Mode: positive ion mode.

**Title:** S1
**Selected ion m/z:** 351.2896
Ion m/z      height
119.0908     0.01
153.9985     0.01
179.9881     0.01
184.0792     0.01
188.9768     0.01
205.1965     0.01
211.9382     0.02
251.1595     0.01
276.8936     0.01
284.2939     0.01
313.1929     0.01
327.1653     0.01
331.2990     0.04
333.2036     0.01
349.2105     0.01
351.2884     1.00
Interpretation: The ion is C20H40NaO3+. Another ion of the same compound would help confirm this. RT 448 s.

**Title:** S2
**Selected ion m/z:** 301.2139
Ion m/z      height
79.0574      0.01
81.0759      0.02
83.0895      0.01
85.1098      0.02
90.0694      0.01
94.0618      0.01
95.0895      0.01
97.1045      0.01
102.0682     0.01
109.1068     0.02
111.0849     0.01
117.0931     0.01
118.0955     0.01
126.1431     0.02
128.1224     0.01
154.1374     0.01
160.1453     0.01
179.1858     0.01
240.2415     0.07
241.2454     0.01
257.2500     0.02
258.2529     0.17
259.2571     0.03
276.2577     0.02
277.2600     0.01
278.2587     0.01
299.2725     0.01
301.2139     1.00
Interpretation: Ion formula probably C20H29O2+. A better scan would help confirm this. RT 448 s.

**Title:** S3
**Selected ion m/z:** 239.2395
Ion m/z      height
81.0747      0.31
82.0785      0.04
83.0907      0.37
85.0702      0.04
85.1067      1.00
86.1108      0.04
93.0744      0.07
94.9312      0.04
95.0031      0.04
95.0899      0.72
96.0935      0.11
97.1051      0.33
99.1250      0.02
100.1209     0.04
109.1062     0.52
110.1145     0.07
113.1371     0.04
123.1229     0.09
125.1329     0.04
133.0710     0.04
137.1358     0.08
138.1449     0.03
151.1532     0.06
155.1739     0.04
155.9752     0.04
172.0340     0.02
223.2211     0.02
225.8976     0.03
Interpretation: Ion formula probably C16H31O+. Much of the strong signal is not assigned to this ion. RT 448 s.

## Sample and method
Organism: Homo sapiens
Acquired on: impact
This injection: extract: ethanol-water (9:1); material: feces; method: C18 reverse phase, ESI positive, Maxis Impact HD; clinical group: healthy; time: day 0
Study: Malawi Legume Study
Keywords: Stool, metabolomics
